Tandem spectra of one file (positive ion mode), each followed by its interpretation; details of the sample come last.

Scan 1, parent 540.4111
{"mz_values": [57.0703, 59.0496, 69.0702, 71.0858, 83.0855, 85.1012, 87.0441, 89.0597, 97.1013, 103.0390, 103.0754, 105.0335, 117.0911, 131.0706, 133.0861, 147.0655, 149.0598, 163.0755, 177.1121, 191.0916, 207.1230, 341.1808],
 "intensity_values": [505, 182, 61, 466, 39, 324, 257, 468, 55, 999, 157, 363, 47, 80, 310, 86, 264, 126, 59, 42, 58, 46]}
Tentatively CCCCCCCCCCCCCOCCOCCOCCOCCOCCOCCOCC(=O)O or a related isomer (C27H54O9, [M+NH4]+). Likely class: Carboxylic acids and derivatives. (p = 0.66). RT 361 s.
Assigned peaks: 57.0703 C4H9+; 59.0496 C3H7O+; 69.0702 C5H9+; 71.0858 C5H11+; 85.1012 C6H13+; 87.0441 C4H7O2+; 89.0597 C4H9O2+; 97.1013 C7H13+; 103.0390 C4H7O3+; 103.0754 C5H11O2+; 105.0335 C7H5O+; 117.0911 C6H13O2+; 131.0706 C6H11O3+; 133.0861 C6H13O3+; 147.0655 C6H11O4+; 149.0598 C9H9O2+; 163.0755 C10H11O2+; 177.1121 C8H17O4+; 191.0916 C8H15O5+; 207.1230 C9H19O5+; 341.1808 C14H29O9+
Structure candidates for C27H54O9 [M+NH4]+, most likely first: CCCCCCCCCCCCCOCCOCCOCCOCCOCCOCCOCC(=O)O, p=0.66; not listed, p=0.34

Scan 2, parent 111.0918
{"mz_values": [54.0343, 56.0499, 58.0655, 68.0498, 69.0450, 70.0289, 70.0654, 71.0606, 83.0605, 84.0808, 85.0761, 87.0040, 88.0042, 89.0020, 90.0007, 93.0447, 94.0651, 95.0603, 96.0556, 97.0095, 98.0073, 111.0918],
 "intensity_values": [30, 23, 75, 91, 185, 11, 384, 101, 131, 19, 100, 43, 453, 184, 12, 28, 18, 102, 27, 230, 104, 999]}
Composition C6H11N2+; not identified further. (p = 1.00). RT 423 s.
Assigned peaks: 54.0343 C3H4N+; 56.0499 C3H6N+; 58.0655 C3H8N+; 68.0498 C4H6N+; 69.0450 C3H5N2+; 70.0654 C4H8N+; 71.0606 C3H7N2+; 83.0605 C4H7N2+; 84.0808 C5H10N+; 85.0761 C4H9N2+; 95.0603 C5H7N2+; 111.0918 precursor

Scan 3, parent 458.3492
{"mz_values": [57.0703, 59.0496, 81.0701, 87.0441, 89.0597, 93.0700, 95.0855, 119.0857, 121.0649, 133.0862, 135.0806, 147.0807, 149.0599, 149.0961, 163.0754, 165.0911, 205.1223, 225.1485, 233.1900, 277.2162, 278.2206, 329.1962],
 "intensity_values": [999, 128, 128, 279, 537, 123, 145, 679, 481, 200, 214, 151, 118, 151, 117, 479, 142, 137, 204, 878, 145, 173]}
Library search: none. No formula scored well. Fragments with one fitting formula: 165.0911 C10H13O2+, 149.0961 C10H13O+, 135.0806 C9H11O+, 133.0862 C6H13O3+, 121.0649 C8H9O+, 119.0857 C9H11+, 95.0855 C7H11+, 93.0700 C7H9+, 89.0597 C4H9O2+, 87.0441 C4H7O2+, 81.0701 C6H9+, 59.0496 C3H7O+, 57.0703 C4H9+. RT 344 s.

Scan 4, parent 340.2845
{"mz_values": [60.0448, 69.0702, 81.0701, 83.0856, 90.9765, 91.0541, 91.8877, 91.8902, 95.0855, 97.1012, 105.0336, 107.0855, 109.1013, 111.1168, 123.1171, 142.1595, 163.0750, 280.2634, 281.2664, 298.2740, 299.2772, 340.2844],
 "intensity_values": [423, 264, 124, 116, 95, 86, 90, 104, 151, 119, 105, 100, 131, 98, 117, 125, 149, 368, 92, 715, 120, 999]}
C20H38NO3+; most likely C20H37NO3 as [M+H]+. No structure assigned. Likely class: Fatty Acyls. (p = 0.77). RT 372 s.
Assigned peaks: 60.0448 C2H6NO+; 69.0702 C5H9+; 81.0701 C6H9+; 83.0856 C6H11+; 91.0541 C7H7+; 95.0855 C7H11+; 97.1012 C7H13+; 105.0336 C7H5O+; 107.0855 C8H11+; 109.1013 C8H13+; 111.1168 C8H15+; 123.1171 C9H15+; 142.1595 C9H20N+; 163.0750 C10H11O2+; 280.2634 C18H34NO+; 298.2740 C18H36NO2+; 340.2844 precursor

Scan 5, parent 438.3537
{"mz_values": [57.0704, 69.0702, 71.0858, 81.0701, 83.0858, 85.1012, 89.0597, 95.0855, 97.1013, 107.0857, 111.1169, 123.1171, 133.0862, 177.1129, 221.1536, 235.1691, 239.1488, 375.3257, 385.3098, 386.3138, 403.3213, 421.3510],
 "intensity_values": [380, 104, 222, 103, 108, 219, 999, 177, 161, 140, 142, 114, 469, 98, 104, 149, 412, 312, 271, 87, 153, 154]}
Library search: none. No formula scored well. Fragments with one fitting formula: 133.0862 C6H13O3+, 123.1171 C9H15+, 111.1169 C8H15+, 107.0857 C8H11+, 97.1013 C7H13+, 95.0855 C7H11+, 89.0597 C4H9O2+, 85.1012 C6H13+, 83.0858 C6H11+, 81.0701 C6H9+, 71.0858 C5H11+, 69.0702 C5H9+, 57.0704 C4H9+. RT 411 s.

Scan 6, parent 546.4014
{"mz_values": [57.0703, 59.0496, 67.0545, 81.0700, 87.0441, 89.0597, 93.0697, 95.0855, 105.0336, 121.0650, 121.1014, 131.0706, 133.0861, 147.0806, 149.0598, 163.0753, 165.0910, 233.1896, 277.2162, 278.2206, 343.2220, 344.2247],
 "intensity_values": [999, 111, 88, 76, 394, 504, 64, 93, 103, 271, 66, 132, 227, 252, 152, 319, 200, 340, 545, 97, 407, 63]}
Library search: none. Formula candidates: C29H56NO8+ (score 0.12, explains 90%). Fragments with one fitting formula: 133.0861 C6H13O3+, 131.0706 C6H11O3+, 121.1014 C9H13+, 121.0650 C8H9O+, 95.0855 C7H11+, 93.0697 C7H9+, 89.0597 C4H9O2+, 87.0441 C4H7O2+, 81.0700 C6H9+, 67.0545 C5H7+, 59.0496 C3H7O+, 57.0703 C4H9+. RT 342 s.

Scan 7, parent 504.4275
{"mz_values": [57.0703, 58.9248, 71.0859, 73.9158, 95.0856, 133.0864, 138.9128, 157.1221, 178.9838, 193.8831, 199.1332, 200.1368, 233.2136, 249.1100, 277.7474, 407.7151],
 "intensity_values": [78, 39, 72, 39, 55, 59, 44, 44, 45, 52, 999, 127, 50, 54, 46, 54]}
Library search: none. No formula scored well. Fragments with one fitting formula: 133.0864 C6H13O3+, 95.0856 C7H11+, 71.0859 C5H11+, 57.0703 C4H9+. RT 434 s.

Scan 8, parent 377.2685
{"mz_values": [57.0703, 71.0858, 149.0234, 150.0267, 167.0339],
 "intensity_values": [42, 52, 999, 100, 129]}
C23H37O4+; most likely C23H36O4 as [M+H]+. No structure assigned. Likely class: Benzene and substituted derivatives. (p = 0.73). RT 440 s.
Assigned peaks: 57.0703 C4H9+; 71.0858 C5H11+; 149.0234 C8H5O3+; 167.0339 C8H7O4+

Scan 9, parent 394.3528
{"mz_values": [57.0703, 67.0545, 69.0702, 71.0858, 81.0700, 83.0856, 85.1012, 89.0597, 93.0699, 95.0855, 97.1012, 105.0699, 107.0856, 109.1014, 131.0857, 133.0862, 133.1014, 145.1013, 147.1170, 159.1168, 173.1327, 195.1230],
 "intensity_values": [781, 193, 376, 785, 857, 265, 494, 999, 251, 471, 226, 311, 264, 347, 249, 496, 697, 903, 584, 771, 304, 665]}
C21H48NO5+; most likely C21H44O5 as [M+NH4]+. No structure assigned. Likely class: Organooxygen compounds. This scan alone may not settle the call. (p = 0.91). RT 388 s.
Assigned peaks: 57.0703 C4H9+; 67.0545 C5H7+; 69.0702 C5H9+; 71.0858 C5H11+; 81.0700 C6H9+; 83.0856 C6H11+; 85.1012 C6H13+; 93.0699 C7H9+; 95.0855 C7H11+; 97.1012 C7H13+; 105.0699 C8H9+; 107.0856 C8H11+; 109.1014 C8H13+; 131.0857 C10H11+; 133.1014 C10H13+; 145.1013 C11H13+; 147.1170 C11H15+; 159.1168 C12H15+; 173.1327 C13H17+; 195.1230 C8H19O5+
Structure candidates for C21H44O5 [M+NH4]+, most likely first: 2-[2-[2-(2-tridecoxyethoxy)ethoxy]ethoxy]ethanol, CCCCCCCCCCCCCOCCOCCOCCOCCO, p=0.12; 2-[2-[2-(2-tridecan-7-yloxyethoxy)ethoxy]ethoxy]ethanol, CCCCCCC(CCCCCC)OCCOCCOCCOCCO, p=0.06; CCCCCCCCCCCC(C)OCCOCCOCCOCCO (in silico), p=0.04; not listed, p=0.78

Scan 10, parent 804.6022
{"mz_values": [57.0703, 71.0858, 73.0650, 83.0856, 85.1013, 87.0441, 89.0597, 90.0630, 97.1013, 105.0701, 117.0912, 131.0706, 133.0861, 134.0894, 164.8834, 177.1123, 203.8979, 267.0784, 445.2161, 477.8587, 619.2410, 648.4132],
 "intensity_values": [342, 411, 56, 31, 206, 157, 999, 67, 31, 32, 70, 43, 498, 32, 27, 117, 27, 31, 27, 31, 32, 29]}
Tentatively CCCCCCCCCCCCCCOCCOCCOCCOCCOCCOCCOCCOCCOCCOCCOCCOCCOCCO or a related isomer (C40H82O14, [M+NH4]+). Likely class: Organooxygen compounds. (p = 0.51). RT 367 s.
Assigned peaks: 57.0703 C4H9+; 71.0858 C5H11+; 73.0650 C4H9O+; 85.1013 C6H13+; 87.0441 C4H7O2+; 89.0597 C4H9O2+; 117.0912 C6H13O2+; 131.0706 C6H11O3+; 133.0861 C6H13O3+; 177.1123 C8H17O4+
Structure candidates for C40H82O14 [M+NH4]+, most likely first: CCCCCCCCCCCCCCOCCOCCOCCOCCOCCOCCOCCOCCOCCOCCOCCOCCOCCO, p=0.51; not listed, p=0.49

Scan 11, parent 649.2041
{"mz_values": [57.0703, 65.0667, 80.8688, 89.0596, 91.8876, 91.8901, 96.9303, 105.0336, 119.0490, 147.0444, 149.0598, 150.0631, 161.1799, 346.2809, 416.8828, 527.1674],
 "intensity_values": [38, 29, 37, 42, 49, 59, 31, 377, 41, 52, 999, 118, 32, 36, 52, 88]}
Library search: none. Formula candidates: C36H34NaO10+ (score 0.41, explains 58%). RT 375 s.

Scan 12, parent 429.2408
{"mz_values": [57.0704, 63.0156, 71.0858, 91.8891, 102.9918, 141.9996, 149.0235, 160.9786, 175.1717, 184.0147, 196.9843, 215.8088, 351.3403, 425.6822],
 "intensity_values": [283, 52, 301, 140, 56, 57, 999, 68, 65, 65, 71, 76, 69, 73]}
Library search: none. No formula scored well. Fragments with one fitting formula: 71.0858 C5H11+, 57.0704 C4H9+. RT 450 s.

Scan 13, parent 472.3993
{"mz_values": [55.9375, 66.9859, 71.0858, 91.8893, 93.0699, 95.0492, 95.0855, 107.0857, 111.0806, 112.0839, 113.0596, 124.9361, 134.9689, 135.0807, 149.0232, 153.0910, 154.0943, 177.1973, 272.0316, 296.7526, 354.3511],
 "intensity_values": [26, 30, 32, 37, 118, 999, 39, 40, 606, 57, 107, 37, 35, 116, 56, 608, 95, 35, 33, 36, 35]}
Composition C27H54NO5+; not identified further. Likely class: Fatty Acyls. This scan alone may not settle the call. (p = 0.90). RT 453 s.
Assigned peaks: 93.0699 C7H9+; 95.0492 C6H7O+; 107.0857 C8H11+; 111.0806 C7H11O+; 113.0596 C6H9O2+; 135.0807 C9H11O+; 153.0910 C9H13O2+

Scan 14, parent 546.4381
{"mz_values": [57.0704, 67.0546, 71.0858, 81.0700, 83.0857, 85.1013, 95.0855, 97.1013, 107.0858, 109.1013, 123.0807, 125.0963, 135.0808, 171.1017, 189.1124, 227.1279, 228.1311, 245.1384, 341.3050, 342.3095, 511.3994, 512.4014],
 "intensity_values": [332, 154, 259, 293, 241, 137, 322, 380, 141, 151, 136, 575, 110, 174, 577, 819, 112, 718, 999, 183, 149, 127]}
C30H60NO7+; most likely C30H56O7 as [M+NH4]+. No structure assigned. (p = 0.99). RT 443 s.
Assigned peaks: 57.0704 C4H9+; 67.0546 C5H7+; 71.0858 C5H11+; 81.0700 C6H9+; 83.0857 C6H11+; 85.1013 C6H13+; 95.0855 C7H11+; 97.1013 C7H13+; 107.0858 C8H11+; 109.1013 C8H13+; 123.0807 C8H11O+; 125.0963 C8H13O+; 135.0808 C9H11O+; 171.1017 C9H15O3+; 189.1124 C9H17O4+; 227.1279 C12H19O4+; 245.1384 C12H21O5+; 341.3050 C21H41O3+; 511.3994 C30H55O6+

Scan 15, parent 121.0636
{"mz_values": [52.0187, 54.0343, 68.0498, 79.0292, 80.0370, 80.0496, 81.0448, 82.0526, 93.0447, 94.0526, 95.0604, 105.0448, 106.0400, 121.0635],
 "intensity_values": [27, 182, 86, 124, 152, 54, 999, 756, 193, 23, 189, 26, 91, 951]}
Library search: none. No formula scored well. Fragments with one fitting formula: 106.0400 C5H4N3+, 93.0447 C5H5N2+, 81.0448 C4H5N2+, 80.0496 C5H6N+, 79.0292 C4H3N2+, 54.0343 C3H4N+. RT 490 s.

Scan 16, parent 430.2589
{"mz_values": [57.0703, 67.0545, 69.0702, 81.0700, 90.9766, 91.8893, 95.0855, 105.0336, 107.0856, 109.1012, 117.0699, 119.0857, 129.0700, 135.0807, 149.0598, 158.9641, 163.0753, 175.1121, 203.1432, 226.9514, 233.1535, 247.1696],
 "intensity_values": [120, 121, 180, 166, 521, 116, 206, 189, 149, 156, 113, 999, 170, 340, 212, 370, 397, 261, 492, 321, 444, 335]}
Ion formula probably C25H36NO5+. (p = 0.58). RT 409 s.
Assigned peaks: 57.0703 C4H9+; 67.0545 C5H7+; 69.0702 C5H9+; 81.0700 C6H9+; 95.0855 C7H11+; 105.0336 C7H5O+; 107.0856 C8H11+; 109.1012 C8H13+; 117.0699 C9H9+; 119.0857 C9H11+; 129.0700 C10H9+; 135.0807 C9H11O+; 149.0598 C9H9O2+; 163.0753 C10H11O2+; 175.1121 C12H15O+; 203.1432 C14H19O+; 233.1535 C15H21O2+; 247.1696 C16H23O2+

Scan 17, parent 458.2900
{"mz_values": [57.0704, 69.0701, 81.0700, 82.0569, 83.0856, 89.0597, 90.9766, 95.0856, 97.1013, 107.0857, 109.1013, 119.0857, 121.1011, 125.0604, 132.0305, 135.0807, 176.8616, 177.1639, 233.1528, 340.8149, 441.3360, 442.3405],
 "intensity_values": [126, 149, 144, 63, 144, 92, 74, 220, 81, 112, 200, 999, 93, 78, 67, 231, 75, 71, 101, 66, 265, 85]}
Ion formula probably C27H40NO5+. (p = 0.85). RT 407 s.
Assigned peaks: 57.0704 C4H9+; 69.0701 C5H9+; 81.0700 C6H9+; 83.0856 C6H11+; 95.0856 C7H11+; 97.1013 C7H13+; 107.0857 C8H11+; 109.1013 C8H13+; 119.0857 C9H11+; 121.1011 C9H13+; 125.0604 C7H9O2+; 135.0807 C9H11O+; 177.1639 C13H21+; 233.1528 C15H21O2+

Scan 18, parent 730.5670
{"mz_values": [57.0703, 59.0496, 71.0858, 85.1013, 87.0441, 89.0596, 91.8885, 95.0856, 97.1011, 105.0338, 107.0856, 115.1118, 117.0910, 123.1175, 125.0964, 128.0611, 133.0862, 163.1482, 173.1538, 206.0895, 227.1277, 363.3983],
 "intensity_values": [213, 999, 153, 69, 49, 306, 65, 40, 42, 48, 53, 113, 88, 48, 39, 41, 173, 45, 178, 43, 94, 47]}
C37H80NO12+; most likely C37H76O12 as [M+NH4]+. No structure assigned. (p = 0.78). RT 383 s.
Assigned peaks: 57.0703 C4H9+; 59.0496 C3H7O+; 71.0858 C5H11+; 85.1013 C6H13+; 87.0441 C4H7O2+; 89.0596 C4H9O2+; 95.0856 C7H11+; 97.1011 C7H13+; 105.0338 C7H5O+; 107.0856 C8H11+; 115.1118 C7H15O+; 117.0910 C6H13O2+; 123.1175 C9H15+; 133.0862 C6H13O3+; 163.1482 C12H19+; 173.1538 C10H21O2+; 227.1277 C12H19O4+; 363.3983 C26H51+
Structure candidates for C37H76O12 [M+NH4]+, most likely first: CCCCOCC(C)OCC(C)OCC(C)OCC(C)OCC(C)OCC(C)OCC(C)OCC(C)OCC(C)OCC(C)OCC(C)O, p=0.20; CCCCOC(C)COC(C)COC(C)COC(C)COC(C)COC(C)COC(C)COC(C)COC(C)COC(C)COC(C)CO, p=0.11; not listed, p=0.69

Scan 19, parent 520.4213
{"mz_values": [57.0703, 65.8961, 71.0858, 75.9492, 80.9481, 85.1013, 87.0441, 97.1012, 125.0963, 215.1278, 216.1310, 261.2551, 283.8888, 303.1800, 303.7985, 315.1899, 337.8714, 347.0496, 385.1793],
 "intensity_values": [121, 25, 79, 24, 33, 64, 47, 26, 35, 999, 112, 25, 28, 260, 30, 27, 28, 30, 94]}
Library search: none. Formula candidates: C28H58NO7+ (score 0.49, explains 48%). Fragments with one fitting formula: 85.1013 C6H13+, 71.0858 C5H11+, 57.0703 C4H9+. RT 406 s.

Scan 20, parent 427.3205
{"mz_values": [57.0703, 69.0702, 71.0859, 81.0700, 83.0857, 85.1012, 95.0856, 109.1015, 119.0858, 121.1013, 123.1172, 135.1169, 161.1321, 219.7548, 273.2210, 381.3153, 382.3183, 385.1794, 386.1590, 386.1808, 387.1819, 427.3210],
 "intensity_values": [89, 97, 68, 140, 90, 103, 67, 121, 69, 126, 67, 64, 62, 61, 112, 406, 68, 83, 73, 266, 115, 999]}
C28H43O3+; most likely C28H42O3 as [M+H]+. No structure assigned. (p = 0.84). RT 397 s.
Assigned peaks: 57.0703 C4H9+; 69.0702 C5H9+; 71.0859 C5H11+; 81.0700 C6H9+; 83.0857 C6H11+; 85.1012 C6H13+; 95.0856 C7H11+; 109.1015 C8H13+; 119.0858 C9H11+; 121.1013 C9H13+; 123.1172 C9H15+; 135.1169 C10H15+; 161.1321 C12H17+; 273.2210 C19H29O+; 381.3153 C27H41O+; 427.3210 precursor

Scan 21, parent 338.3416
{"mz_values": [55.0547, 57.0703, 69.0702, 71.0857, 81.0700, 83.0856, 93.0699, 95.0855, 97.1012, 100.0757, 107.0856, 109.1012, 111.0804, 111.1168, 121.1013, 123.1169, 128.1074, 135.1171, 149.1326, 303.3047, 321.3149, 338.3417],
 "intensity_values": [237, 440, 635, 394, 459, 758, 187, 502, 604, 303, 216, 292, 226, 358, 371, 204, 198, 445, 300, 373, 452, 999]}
C22H44NO+; most likely C22H43NO as [M+H]+. No structure assigned. (p = 0.94). RT 457 s.
Assigned peaks: 55.0547 C4H7+; 57.0703 C4H9+; 69.0702 C5H9+; 71.0857 C5H11+; 81.0700 C6H9+; 83.0856 C6H11+; 93.0699 C7H9+; 95.0855 C7H11+; 97.1012 C7H13+; 100.0757 C5H10NO+; 107.0856 C8H11+; 109.1012 C8H13+; 111.0804 C7H11O+; 111.1168 C8H15+; 121.1013 C9H13+; 123.1169 C9H15+; 128.1074 C7H14NO+; 135.1171 C10H15+; 149.1326 C11H17+; 303.3047 C22H39+; 321.3149 C22H41O+; 338.3417 precursor

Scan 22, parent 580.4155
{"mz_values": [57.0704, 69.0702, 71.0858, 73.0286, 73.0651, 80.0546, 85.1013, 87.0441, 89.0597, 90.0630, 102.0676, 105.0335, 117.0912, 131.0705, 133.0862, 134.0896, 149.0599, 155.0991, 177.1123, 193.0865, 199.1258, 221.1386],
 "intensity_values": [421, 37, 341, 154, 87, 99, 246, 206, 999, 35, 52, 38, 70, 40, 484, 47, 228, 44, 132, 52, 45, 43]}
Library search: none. No formula scored well. Fragments with one fitting formula: 133.0862 C6H13O3+, 117.0912 C6H13O2+, 89.0597 C4H9O2+, 87.0441 C4H7O2+, 85.1013 C6H13+, 73.0651 C4H9O+, 73.0286 C3H5O2+, 71.0858 C5H11+, 57.0704 C4H9+. RT 340 s.

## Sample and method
Sample origin: Homo sapiens
Instrument: Q Exactive
Study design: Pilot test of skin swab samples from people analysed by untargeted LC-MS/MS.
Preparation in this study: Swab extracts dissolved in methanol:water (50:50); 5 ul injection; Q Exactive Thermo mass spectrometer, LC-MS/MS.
Extract: methanol:water (50:50)
Method: Q Exactive, LC-MS/MS
Material: skin swab
Title: CMI Loreal pilot swab samples test
Tags: skin
